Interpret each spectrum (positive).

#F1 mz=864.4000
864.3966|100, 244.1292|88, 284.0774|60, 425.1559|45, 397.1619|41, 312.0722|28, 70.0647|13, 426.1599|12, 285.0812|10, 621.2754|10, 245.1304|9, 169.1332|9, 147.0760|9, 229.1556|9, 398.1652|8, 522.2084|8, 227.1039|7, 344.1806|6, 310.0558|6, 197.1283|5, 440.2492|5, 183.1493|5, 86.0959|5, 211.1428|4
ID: Small ions: 147.0760 C5H11N2O3+, 86.0959 C5H12N+, 70.0647 C4H8N+. Retention time: 471 s.

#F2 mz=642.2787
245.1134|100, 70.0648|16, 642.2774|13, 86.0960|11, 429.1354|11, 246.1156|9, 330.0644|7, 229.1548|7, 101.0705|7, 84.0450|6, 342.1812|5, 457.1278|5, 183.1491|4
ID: Small ions: 101.0705 C4H9N2O+, 86.0960 C5H12N+, 84.0450 C4H6NO+, 70.0648 C4H8N+. Often a marker: 70.0648 (proline immonium); isomers are possible. Retention time: 476 s.

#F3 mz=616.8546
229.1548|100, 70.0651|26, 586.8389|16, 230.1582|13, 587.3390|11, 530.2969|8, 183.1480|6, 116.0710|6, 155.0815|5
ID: Small ions: 116.0710 C5H10NO2+, 70.0651 C4H8N+. Often a marker: 70.0651 (proline immonium); isomers are possible. Retention time: 477 s.

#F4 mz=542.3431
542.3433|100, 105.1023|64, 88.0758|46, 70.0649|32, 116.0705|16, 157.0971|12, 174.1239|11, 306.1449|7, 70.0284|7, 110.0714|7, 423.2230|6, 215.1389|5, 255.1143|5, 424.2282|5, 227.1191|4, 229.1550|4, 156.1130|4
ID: Small ions: 174.1239 C7H16N3O2+, 157.0971 C7H13N2O2+, 156.1130 C7H14N3O+, 116.0705 C5H10NO2+, 110.0714 C5H8N3+, 105.1023 C4H13N2O+, 88.0758 C4H10NO+, 70.0649 C4H8N+, 70.0284 C3H4NO+. Often a marker: 70.0649 (proline immonium); isomers are possible. Retention time: 478 s.

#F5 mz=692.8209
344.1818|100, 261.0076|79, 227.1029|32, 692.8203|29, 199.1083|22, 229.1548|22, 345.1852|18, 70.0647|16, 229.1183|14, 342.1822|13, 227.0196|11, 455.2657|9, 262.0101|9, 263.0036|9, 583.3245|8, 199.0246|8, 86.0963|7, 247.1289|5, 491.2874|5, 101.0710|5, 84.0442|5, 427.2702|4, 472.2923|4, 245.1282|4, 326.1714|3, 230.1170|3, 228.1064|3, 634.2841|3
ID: Small ions: 101.0710 C4H9N2O+, 86.0963 C5H12N+, 70.0647 C4H8N+. Often a marker: 70.0647 (proline immonium); isomers are possible. Retention time: 482 s.

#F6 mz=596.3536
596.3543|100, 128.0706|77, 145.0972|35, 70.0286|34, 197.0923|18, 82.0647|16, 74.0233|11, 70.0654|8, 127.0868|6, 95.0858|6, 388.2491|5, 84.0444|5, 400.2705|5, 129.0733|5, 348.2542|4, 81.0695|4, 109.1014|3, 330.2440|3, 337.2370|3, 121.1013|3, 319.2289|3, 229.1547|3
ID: Small ions: 145.0972 C6H13N2O2+, 128.0706 C6H10NO2+, 127.0868 C6H11N2O+, 95.0858 C7H11+, 84.0444 C4H6NO+, 82.0647 C5H8N+, 74.0233 C2H4NO2+, 70.0654 C4H8N+, 70.0286 C3H4NO+. Tentative formulas, best first: C30H50N3O9+ 0.45. Retention time: 483 s.

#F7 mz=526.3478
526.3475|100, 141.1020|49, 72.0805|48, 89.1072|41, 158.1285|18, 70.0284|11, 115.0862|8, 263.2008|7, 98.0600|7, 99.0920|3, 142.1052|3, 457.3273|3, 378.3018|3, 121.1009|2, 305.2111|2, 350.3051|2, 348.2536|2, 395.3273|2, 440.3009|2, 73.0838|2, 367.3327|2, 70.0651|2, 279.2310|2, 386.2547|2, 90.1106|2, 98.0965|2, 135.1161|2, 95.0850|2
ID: Small ions: 158.1285 C7H16N3O+, 141.1020 C7H13N2O+, 115.0862 C5H11N2O+, 99.0920 C5H11N2+, 98.0600 C5H8NO+, 89.1072 C4H13N2+, 72.0805 C4H10N+, 70.0284 C3H4NO+. Tentative formulas, best first: C27H48N3O7+ 0.12. Retention time: 489 s.

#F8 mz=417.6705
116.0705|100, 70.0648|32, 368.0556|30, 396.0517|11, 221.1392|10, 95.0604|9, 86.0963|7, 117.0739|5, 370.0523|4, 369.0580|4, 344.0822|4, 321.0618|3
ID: Small ions: 116.0705 C5H10NO2+, 95.0604 C5H7N2+, 86.0963 C5H12N+, 70.0648 C4H8N+. Often a marker: 70.0648 (proline immonium); isomers are possible. Retention time: 489 s.

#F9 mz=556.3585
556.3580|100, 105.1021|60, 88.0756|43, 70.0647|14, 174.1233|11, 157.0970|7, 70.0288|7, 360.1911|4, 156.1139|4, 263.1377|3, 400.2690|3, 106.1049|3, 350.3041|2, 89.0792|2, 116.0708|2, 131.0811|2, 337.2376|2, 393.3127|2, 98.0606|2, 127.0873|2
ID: Small ions: 174.1233 C7H16N3O2+, 157.0970 C7H13N2O2+, 105.1021 C4H13N2O+, 88.0756 C4H10NO+, 70.0647 C4H8N+, 70.0288 C3H4NO+. Often a marker: 70.0647 (proline immonium); isomers are possible. Tentative formulas, best first: C28H50N3O8+ 0.18. Retention time: 493 s.

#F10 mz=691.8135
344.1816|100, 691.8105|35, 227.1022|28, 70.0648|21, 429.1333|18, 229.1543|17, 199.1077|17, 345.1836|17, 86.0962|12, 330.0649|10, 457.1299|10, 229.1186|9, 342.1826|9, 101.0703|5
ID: Small ions: 86.0962 C5H12N+, 70.0648 C4H8N+. Often a marker: 70.0648 (proline immonium); isomers are possible. Retention time: 500 s.

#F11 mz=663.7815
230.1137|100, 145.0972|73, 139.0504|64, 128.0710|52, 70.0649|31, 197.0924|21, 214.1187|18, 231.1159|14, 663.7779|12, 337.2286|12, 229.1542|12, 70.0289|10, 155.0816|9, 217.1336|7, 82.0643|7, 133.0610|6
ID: Small ions: 155.0816 C7H11N2O2+, 145.0972 C6H13N2O2+, 139.0504 C6H7N2O2+, 128.0710 C6H10NO2+, 70.0649 C4H8N+, 70.0289 C3H4NO+. Often a marker: 70.0649 (proline immonium); isomers are possible. Retention time: 512 s.

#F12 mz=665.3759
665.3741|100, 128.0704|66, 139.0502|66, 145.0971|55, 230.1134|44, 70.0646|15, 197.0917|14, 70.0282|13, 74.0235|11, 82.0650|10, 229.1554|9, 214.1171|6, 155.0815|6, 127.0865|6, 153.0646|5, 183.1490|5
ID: Small ions: 155.0815 C7H11N2O2+, 145.0971 C6H13N2O2+, 139.0502 C6H7N2O2+, 128.0704 C6H10NO2+, 127.0865 C6H11N2O+, 82.0650 C5H8N+, 74.0235 C2H4NO2+, 70.0646 C4H8N+, 70.0282 C3H4NO+. Often a marker: 70.0646 (proline immonium); isomers are possible. Tentative formulas, best first: C33H53N4O10+ 0.15. Retention time: 513 s.

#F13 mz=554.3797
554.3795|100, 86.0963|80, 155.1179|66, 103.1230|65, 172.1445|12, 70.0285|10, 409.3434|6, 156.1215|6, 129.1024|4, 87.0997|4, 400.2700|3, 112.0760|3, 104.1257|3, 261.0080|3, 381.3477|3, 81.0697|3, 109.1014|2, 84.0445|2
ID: Tentative formulas, best first: C29H52N3O7+ 0.61. The first would be C29H51N3O7 as [M+H]+. If C29H52N3O7+: fragments: 409.3434 C24H45N2O3+, 400.2700 C21H38NO6+, 172.1445 C8H18N3O+, 155.1179 C8H15N2O+, 129.1024 C6H13N2O+, 103.1230 C5H15N2+, 86.0963 C5H12N+, 70.0285 C3H4NO+. Retention time: 515 s.

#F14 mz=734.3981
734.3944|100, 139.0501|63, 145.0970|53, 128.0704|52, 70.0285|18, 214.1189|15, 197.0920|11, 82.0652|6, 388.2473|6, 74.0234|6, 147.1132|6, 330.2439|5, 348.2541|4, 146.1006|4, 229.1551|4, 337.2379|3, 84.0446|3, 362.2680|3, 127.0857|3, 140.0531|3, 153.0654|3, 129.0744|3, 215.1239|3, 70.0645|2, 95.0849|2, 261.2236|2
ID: Small ions: 147.1132 C6H15N2O2+, 145.0970 C6H13N2O2+, 139.0501 C6H7N2O2+, 128.0704 C6H10NO2+, 84.0446 C4H6NO+, 82.0652 C5H8N+, 74.0234 C2H4NO2+, 70.0285 C3H4NO+. Retention time: 517 s.

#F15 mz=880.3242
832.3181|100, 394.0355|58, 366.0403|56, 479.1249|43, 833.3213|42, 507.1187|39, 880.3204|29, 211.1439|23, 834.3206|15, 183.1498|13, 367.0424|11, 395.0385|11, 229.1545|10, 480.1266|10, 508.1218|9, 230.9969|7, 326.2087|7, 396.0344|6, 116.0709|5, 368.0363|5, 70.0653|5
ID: Precursor loses CH2O2 to 834.3206. Small ions: 116.0709 C5H10NO2+, 70.0653 C4H8N+. Retention time: 518 s.

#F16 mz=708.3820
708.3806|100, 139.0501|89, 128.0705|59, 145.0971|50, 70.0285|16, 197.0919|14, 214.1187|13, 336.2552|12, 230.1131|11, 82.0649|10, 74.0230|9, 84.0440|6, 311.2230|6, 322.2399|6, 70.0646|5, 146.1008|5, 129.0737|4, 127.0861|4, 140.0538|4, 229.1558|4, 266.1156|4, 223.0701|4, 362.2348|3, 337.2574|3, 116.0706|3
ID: Small ions: 145.0971 C6H13N2O2+, 139.0501 C6H7N2O2+, 128.0705 C6H10NO2+, 84.0440 C4H6NO+, 82.0649 C5H8N+, 74.0230 C2H4NO2+, 70.0646 C4H8N+, 70.0285 C3H4NO+. Retention time: 519 s.

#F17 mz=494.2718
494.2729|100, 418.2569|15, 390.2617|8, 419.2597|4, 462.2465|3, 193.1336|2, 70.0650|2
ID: Ion C24H41NNaO8+, likely [M+Na]+ of C24H41NO8; structure open. Retention time: 530 s.
Fragment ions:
m/z 70.0650 C4H8N+
m/z 390.2617 C21H37NNaO4+
m/z 418.2569 C22H37NNaO5+ (loss of C2H4O3)
m/z 462.2465 C23H37NNaO7+ (loss of CH4O)
m/z 494.2729 C24H41NNaO8+ (precursor)

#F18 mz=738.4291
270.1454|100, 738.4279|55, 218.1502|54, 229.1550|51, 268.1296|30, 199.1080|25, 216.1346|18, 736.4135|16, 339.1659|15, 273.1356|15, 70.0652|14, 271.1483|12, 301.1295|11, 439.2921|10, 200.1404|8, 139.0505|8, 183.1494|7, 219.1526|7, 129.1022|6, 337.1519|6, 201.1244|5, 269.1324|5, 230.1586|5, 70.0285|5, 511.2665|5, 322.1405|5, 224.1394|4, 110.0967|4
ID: Small ions: 139.0505 C6H7N2O2+, 129.1022 C6H13N2O+, 70.0652 C4H8N+. Tentative formulas, best first: C39H61N3NaO9+ 0.38. Retention time: 531 s.

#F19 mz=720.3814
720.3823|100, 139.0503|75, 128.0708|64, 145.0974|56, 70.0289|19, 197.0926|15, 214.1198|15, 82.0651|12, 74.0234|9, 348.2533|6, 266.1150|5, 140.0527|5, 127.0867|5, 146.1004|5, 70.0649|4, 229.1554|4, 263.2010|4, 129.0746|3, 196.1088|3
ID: Small ions: 145.0974 C6H13N2O2+, 139.0503 C6H7N2O2+, 128.0708 C6H10NO2+, 127.0867 C6H11N2O+, 82.0651 C5H8N+, 74.0234 C2H4NO2+, 70.0649 C4H8N+, 70.0289 C3H4NO+. Retention time: 532 s.

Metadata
Sample origin: Burkholderia
Mass spectrometer: impact
Sample metadata: medium: LB; time: 24 h; strain: Burkholderia cenocepacia J2315; extract: solid-phase extraction
Title: Burkholderia trimethoprim LB
MassIVE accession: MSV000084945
